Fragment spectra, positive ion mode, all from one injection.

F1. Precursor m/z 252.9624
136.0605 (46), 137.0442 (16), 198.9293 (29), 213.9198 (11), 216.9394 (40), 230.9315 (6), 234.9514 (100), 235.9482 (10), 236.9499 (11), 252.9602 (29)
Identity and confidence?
Likely inorganic or metal-containing ion. Observed at 40 s.

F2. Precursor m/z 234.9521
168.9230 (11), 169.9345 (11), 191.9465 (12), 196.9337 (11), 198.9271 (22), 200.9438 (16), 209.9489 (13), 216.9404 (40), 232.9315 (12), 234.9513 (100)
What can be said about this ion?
Neutral losses: H2O to 216.9404, HNCO to 191.9465. Observed at 61 s.

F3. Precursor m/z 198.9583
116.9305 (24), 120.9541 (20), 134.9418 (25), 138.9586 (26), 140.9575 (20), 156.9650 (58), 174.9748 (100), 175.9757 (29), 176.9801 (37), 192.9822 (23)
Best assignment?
Likely inorganic or metal-containing ion. This scan alone may not settle the call. Observed at 65 s.

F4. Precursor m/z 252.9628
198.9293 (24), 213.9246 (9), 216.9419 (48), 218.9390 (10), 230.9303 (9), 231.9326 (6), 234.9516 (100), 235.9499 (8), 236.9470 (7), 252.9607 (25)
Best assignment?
Likely inorganic or metal-containing ion. Observed at 73 s.

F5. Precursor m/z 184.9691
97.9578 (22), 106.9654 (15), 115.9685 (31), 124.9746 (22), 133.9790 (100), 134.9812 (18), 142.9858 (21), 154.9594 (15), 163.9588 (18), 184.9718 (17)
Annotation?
Likely inorganic or metal-containing ion. Observed at 89 s.

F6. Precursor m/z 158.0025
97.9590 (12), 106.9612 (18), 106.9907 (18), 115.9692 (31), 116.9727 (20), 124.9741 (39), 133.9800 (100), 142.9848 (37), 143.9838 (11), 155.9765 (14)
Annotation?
Likely inorganic or metal-containing ion. Observed at 130 s.

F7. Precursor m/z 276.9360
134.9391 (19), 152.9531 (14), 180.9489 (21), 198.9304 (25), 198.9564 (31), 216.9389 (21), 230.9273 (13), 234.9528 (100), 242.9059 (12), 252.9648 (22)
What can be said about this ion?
Likely inorganic or metal-containing ion. This scan alone may not settle the call. Observed at 146 s.

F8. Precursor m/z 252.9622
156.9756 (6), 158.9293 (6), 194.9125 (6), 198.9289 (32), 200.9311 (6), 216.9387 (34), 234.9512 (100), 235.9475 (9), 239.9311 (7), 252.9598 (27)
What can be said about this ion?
Likely inorganic or metal-containing ion. Observed at 168 s.

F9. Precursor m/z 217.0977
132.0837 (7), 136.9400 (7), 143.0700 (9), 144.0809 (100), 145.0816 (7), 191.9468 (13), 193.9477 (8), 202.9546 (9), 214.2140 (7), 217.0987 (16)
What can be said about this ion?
C12H13N2O2+; most likely C12H12N2O2 as [M+H]+. No structure assigned. Likely class: Indoles and derivatives. Observed at 173 s.
Peak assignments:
- 144.0809 C10H10N+ (loss of C2H3NO2)
- 217.0987 precursor

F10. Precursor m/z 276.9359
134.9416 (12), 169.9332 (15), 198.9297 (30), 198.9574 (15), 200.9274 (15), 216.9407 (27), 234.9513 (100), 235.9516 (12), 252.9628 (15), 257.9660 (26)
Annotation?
Likely inorganic or metal-containing ion. Observed at 182 s.

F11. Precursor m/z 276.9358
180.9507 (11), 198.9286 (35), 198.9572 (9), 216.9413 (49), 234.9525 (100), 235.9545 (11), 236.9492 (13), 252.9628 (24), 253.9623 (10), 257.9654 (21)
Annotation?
Likely inorganic or metal-containing ion. Observed at 234 s.

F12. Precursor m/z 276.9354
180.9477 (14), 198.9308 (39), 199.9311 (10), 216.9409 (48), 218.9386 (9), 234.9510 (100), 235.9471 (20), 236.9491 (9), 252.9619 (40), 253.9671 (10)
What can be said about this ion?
Likely inorganic or metal-containing ion. Observed at 246 s.

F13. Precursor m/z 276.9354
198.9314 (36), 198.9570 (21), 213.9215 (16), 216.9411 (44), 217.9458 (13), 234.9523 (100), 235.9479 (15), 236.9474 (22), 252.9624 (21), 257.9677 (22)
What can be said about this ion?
Likely inorganic or metal-containing ion. Observed at 267 s.

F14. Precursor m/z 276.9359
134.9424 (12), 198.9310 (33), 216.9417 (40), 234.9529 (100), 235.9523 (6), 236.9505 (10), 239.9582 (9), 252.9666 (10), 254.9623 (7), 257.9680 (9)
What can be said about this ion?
Likely inorganic or metal-containing ion. Observed at 318 s.

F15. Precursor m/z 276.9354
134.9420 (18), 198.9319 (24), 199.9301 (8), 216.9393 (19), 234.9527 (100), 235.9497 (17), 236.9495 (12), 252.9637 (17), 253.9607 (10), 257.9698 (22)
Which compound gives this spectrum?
Likely inorganic or metal-containing ion. Observed at 322 s.

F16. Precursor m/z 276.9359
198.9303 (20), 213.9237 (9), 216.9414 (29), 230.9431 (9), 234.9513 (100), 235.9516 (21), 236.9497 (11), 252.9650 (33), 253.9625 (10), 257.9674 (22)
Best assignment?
Likely inorganic or metal-containing ion. Observed at 323 s.

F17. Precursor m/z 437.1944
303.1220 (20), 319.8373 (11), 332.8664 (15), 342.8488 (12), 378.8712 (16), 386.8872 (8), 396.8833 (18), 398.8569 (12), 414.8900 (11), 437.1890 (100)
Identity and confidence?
Ion formula probably C24H30NaO6+. This ion alone may not settle the call. Observed at 324 s.

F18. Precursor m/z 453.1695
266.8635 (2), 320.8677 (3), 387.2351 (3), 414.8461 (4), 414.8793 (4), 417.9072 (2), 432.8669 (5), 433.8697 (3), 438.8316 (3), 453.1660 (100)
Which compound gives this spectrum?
Ion formula probably C24H30KO6+. This ion alone may not settle the call. Observed at 329 s.

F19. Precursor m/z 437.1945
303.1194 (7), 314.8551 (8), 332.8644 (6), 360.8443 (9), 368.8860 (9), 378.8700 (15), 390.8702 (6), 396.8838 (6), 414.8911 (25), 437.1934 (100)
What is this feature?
Ion formula probably C24H30NaO6+. This ion alone may not settle the call. Observed at 360 s.

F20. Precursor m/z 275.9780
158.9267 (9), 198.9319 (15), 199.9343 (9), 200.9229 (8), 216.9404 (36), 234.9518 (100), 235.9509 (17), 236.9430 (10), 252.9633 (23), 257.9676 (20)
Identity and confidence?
Likely inorganic or metal-containing ion. Observed at 374 s.

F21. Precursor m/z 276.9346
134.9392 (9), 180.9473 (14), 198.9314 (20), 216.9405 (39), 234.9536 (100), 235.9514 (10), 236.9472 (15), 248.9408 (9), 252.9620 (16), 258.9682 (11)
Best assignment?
Likely inorganic or metal-containing ion. Observed at 387 s.

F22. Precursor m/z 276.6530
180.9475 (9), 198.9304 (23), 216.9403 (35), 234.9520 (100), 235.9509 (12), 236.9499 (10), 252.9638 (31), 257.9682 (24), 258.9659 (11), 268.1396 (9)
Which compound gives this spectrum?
Likely inorganic or metal-containing ion. Observed at 404 s.

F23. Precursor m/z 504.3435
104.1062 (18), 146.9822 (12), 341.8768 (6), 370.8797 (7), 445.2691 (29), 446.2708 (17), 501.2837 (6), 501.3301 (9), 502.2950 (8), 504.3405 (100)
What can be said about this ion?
A weak lead: LPC O-16:0, C24H52NO6P, [M+Na]+. Observed at 421 s.

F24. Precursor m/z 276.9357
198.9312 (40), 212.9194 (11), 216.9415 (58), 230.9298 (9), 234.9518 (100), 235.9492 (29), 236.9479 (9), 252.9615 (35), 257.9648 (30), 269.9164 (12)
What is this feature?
Likely inorganic or metal-containing ion. Observed at 428 s.

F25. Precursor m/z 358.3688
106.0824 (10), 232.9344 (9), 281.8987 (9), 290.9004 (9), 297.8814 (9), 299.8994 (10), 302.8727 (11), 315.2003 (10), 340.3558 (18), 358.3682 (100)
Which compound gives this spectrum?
Ion formula probably C22H48NO2+. Observed at 481 s.

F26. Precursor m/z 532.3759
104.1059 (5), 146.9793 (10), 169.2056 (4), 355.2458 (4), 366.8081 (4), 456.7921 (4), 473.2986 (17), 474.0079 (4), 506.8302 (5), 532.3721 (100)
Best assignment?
Ion formula probably C26H56NNaO6P+. Observed at 487 s.

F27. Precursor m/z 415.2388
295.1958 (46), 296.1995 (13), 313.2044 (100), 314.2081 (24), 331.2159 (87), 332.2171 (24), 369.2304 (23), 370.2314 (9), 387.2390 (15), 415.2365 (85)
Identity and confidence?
Tentative formulas, best first: C24H32FN2O3+ (77% of fragment height); C19H35N4O4S+ (84% of fragment height). Observed at 543 s.

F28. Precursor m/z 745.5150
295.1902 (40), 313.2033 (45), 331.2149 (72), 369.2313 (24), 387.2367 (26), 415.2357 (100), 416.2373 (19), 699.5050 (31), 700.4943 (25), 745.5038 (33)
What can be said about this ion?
Neutral losses: CH3NO to 700.4943, CH2O2 to 699.5050. Observed at 543 s.

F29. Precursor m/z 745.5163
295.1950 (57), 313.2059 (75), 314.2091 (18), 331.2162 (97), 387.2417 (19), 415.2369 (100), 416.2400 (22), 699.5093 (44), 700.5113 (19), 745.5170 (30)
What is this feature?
Tentative formulas, best first: C46H69N2O6+ (100% of fragment height). Neutral losses: CH2O2 to 699.5093. Observed at 551 s.

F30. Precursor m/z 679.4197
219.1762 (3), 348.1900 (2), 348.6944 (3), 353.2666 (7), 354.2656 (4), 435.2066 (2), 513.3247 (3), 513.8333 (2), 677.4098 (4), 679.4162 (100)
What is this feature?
Composition C39H60NaO8+; not identified further. This ion alone may not settle the call. Observed at 567 s.

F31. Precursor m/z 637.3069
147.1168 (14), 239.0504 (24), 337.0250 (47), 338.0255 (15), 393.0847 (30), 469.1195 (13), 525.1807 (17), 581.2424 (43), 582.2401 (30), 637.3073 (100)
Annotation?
Ion formula probably C33H51O8P2+. Observed at 579 s.
Candidates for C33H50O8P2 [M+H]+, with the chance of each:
- CC(C)(C)c1ccc(OP2(=O)OCC3(CO2)COP(=O)(Oc2ccc(C(C)(C)C)cc2C(C)(C)C)OC3)c(C(C)(C)C)c1: 0.47
- none of these: 0.53
Peak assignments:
- 147.1168 C11H15+
- 393.0847 C15H23O8P2+
- 469.1195 C21H27O8P2+ (loss of C12H24)
- 525.1807 C25H35O8P2+ (loss of C8H16)
- 581.2424 C29H43O8P2+ (loss of C4H8)
- 637.3073 precursor

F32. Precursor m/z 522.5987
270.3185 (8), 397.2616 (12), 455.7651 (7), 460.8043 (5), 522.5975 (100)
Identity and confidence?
Ion formula probably C36H76N+. This scan alone may not settle the call. Observed at 639 s.

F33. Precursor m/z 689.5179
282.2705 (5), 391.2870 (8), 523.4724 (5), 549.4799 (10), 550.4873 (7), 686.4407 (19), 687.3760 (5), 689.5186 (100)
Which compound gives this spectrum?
Ion formula probably C38H74O8P+. This scan alone may not settle the call. Observed at 668 s.

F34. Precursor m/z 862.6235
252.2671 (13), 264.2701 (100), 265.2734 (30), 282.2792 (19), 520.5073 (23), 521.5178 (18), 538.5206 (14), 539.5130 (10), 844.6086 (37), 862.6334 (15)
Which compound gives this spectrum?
A weak lead: Hex2Cer 34:1;O2, C46H87NO13, [M+H]+. Observed at 688 s.
Peak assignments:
- 252.2671 C17H34N+
- 264.2701 C18H34N+
- 282.2792 C18H36NO+
- 520.5073 C34H66NO2+
- 538.5206 C34H68NO3+
- 844.6086 C46H86NO12+ (loss of H2O)
- 862.6334 precursor

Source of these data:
Acquired on: maXis
Run details: clinical group: chronic periodontitis; time: baseline (visit 1); method: C18 reversed-phase UPLC, maXis Q-TOF, positive ESI
Data set: Periodontitis
Accession: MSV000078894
